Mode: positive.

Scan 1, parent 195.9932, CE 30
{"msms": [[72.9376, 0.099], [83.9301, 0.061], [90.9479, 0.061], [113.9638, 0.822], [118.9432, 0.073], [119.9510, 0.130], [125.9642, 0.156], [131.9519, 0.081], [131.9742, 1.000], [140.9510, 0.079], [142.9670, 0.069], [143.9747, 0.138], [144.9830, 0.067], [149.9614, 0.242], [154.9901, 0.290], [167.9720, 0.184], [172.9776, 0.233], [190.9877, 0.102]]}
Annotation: Reads as inorganic or metal-containing ion. Retention time: 13.4 min.

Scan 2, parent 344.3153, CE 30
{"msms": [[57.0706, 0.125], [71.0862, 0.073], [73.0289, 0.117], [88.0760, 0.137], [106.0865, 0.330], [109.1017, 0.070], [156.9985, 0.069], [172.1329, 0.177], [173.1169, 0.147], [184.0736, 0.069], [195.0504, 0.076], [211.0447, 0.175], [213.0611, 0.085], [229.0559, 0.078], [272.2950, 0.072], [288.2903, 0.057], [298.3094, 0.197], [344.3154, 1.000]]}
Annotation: C20H42NO3+; most likely C20H41NO3 as [M+H]+. No structure assigned. Retention time: 13.3 min.
Annotated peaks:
57.0706: C4H9+
71.0862: C5H11+
73.0289: C3H5O2+
88.0760: C4H10NO+
106.0865: C4H12NO2+
109.1017: C8H13+
172.1329: C9H18NO2+
173.1169: C9H17O3+
272.2950: C17H38NO+ (loss of C3H4O2)
288.2903: C17H38NO2+ (loss of C3H4O)
344.3154: precursor

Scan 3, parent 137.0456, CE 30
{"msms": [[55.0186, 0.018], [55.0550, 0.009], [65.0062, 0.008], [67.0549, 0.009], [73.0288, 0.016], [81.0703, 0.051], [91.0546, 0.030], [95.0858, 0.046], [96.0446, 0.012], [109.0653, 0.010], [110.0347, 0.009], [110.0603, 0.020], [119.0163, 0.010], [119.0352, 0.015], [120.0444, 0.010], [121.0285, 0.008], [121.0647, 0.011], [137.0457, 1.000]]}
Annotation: Ion formula C5H5N4O+; adduct and structure open. Retention time: 13.2 min.

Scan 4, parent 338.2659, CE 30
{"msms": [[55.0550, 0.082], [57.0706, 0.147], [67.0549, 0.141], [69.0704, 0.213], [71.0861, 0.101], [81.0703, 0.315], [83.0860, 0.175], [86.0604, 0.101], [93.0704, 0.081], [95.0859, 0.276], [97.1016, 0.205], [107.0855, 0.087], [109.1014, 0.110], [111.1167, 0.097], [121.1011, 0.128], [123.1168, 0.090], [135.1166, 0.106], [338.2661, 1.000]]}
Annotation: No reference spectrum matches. Formula candidates: C18H37NNaO3+ (score 0.17, explains 80%). Low-mass fragments fit 135.1166 C10H15+, 123.1168 C9H15+, 121.1011 C9H13+, 111.1167 C8H15+, 109.1014 C8H13+, 107.0855 C8H11+, 97.1016 C7H13+, 95.0859 C7H11+, 93.0704 C7H9+, 86.0604 C4H8NO+, 83.0860 C6H11+, 81.0703 C6H9+, 71.0861 C5H11+, 69.0704 C5H9+, 67.0549 C5H7+. Retention time: 13.3 min.

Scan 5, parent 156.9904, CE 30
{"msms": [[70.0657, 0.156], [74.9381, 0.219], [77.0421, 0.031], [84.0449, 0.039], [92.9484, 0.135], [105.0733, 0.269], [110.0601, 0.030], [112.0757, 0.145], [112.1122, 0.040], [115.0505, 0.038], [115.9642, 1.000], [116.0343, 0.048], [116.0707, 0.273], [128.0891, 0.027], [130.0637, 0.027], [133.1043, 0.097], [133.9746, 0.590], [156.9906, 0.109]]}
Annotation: Reads as inorganic or metal-containing ion. Retention time: 13.3 min.

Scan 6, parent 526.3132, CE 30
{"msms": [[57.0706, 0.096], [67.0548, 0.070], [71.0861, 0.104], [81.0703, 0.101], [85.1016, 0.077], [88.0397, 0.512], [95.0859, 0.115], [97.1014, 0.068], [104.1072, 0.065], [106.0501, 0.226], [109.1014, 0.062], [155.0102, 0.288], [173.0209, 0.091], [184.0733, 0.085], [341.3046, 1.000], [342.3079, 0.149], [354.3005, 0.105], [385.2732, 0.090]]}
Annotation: Ion formula C24H49NO9P+; adduct and structure open. Likely class: Glycerophospholipids. Retention time: 13.3 min.
Annotated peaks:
57.0706: C4H9+
67.0548: C5H7+
71.0861: C5H11+
81.0703: C6H9+
85.1016: C6H13+
88.0397: C3H6NO2+
95.0859: C7H11+
97.1014: C7H13+
104.1072: C5H14NO+
106.0501: C3H8NO3+
109.1014: C8H13+
155.0102: C3H8O5P+
173.0209: C3H10O6P+
184.0733: C5H15NO4P+
354.3005: C21H40NO3+
385.2732: C18H42O6P+

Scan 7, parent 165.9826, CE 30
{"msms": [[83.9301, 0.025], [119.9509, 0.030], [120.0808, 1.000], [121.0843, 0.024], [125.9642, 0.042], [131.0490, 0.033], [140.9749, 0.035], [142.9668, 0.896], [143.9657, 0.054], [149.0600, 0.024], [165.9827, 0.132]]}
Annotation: Likely chromium adduct ion: CrC4H6N2O2+. Retention time: 13.3 min.

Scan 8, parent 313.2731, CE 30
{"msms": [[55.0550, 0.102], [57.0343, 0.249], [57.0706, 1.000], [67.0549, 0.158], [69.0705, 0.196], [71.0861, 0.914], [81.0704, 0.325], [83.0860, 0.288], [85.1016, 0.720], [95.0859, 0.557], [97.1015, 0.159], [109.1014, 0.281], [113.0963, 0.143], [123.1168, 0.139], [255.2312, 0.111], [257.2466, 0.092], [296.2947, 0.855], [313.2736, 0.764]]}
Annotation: Likely the lipid MG 16:0 (C19H38O4, [M+H-H2O]+). Retention time: 13.4 min.
Annotated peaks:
55.0550: C4H7+
57.0343: C3H5O+
57.0706: C4H9+
67.0549: C5H7+
69.0705: C5H9+
71.0861: C5H11+
81.0704: C6H9+
83.0860: C6H11+
85.1016: C6H13+
95.0859: C7H11+
97.1015: C7H13+
109.1014: C8H13+
113.0963: C7H13O+
123.1168: C9H15+
313.2736: precursor

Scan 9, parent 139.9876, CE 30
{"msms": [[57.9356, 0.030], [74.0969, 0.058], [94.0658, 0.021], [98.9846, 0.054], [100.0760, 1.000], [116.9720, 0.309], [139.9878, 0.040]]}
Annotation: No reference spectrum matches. No formula scored well. Retention time: 13.3 min.

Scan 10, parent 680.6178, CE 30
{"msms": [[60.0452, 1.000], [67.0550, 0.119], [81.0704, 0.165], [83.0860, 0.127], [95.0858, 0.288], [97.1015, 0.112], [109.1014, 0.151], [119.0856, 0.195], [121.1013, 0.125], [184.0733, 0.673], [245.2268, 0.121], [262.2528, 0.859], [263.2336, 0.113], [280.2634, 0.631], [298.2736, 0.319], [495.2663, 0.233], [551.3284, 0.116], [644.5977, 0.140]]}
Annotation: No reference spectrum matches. No formula scored well. Precursor loses 2 H2O to 644.5977. Low-mass fragments fit 121.1013 C9H13+, 119.0856 C9H11+, 109.1014 C8H13+, 97.1015 C7H13+, 95.0858 C7H11+, 83.0860 C6H11+, 81.0704 C6H9+. Retention time: 13.4 min.

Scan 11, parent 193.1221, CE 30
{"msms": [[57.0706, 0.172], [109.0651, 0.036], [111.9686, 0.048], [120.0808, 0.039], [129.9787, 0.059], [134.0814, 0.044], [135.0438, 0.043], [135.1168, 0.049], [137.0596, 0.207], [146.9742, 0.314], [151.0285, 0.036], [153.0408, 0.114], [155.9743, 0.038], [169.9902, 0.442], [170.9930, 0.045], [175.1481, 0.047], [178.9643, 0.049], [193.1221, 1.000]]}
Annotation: C12H17O2+; most likely C12H16O2 as [M+H]+. No structure assigned. The spectrum may be mixed. Retention time: 13.3 min.

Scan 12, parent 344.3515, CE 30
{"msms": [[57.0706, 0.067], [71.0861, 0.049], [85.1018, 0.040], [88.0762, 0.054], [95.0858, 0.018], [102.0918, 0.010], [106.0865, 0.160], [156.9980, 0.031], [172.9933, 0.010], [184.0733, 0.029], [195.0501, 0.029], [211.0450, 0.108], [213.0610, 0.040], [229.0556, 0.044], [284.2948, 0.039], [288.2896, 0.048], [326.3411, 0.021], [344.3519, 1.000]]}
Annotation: Tentative composition C21H46NO2+. Retention time: 13.4 min.
Annotated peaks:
57.0706: C4H9+
71.0861: C5H11+
85.1018: C6H13+
95.0858: C7H11+
284.2948: C18H38NO+ (loss of C3H8O)
288.2896: C17H38NO2+ (loss of C4H8)
344.3519: precursor

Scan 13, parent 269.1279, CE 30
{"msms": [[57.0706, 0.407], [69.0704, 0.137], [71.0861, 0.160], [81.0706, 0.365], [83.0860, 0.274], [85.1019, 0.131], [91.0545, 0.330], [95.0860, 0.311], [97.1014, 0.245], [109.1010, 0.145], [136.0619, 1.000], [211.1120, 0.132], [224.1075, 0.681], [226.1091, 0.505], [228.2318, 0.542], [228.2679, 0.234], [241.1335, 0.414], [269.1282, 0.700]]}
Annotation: C16H17N2O2+; most likely C16H16N2O2 as [M+H]+. No structure assigned. This scan alone may not settle the call. Retention time: 13.2 min.
Annotated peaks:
57.0706: C4H9+
69.0704: C5H9+
71.0861: C5H11+
81.0706: C6H9+
83.0860: C6H11+
91.0545: C7H7+
95.0860: C7H11+
109.1010: C8H13+
211.1120: C15H15O+ (loss of CH2N2O)
224.1075: C15H14NO+ (loss of CH3NO)
241.1335: C15H17N2O+ (loss of CO)
269.1282: precursor

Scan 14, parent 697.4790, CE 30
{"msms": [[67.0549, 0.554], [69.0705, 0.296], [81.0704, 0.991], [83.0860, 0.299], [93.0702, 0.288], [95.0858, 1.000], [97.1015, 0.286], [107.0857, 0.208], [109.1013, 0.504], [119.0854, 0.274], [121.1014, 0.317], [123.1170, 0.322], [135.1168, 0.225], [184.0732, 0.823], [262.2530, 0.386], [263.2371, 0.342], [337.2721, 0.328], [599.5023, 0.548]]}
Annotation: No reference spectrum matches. No formula scored well. Low-mass fragments fit 135.1168 C10H15+, 123.1170 C9H15+, 121.1014 C9H13+, 119.0854 C9H11+, 109.1013 C8H13+, 107.0857 C8H11+, 97.1015 C7H13+, 95.0858 C7H11+, 93.0702 C7H9+, 83.0860 C6H11+, 81.0704 C6H9+, 69.0705 C5H9+, 67.0549 C5H7+. Retention time: 13.4 min.

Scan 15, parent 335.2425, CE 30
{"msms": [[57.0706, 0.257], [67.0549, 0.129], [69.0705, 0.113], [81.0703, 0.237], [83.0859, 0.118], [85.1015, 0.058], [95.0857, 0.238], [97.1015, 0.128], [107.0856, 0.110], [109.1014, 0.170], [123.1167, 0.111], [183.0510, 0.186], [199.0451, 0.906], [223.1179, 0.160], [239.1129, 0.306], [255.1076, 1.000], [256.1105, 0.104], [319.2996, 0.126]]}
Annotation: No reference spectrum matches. No formula scored well. Low-mass fragments fit 123.1167 C9H15+, 109.1014 C8H13+, 107.0856 C8H11+, 97.1015 C7H13+, 95.0857 C7H11+, 85.1015 C6H13+, 83.0859 C6H11+, 81.0703 C6H9+, 69.0705 C5H9+, 67.0549 C5H7+. Retention time: 13.3 min.

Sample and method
Organism or sample type: Mus musculus
Acquired on: Thermo Q Exactive Orbitrap
Sample: strain: C57BL/6; material: kidney; time: day 21 after surgery; method: positive mode; treatment: unilateral ischemia-reperfusion (UIR)
Study: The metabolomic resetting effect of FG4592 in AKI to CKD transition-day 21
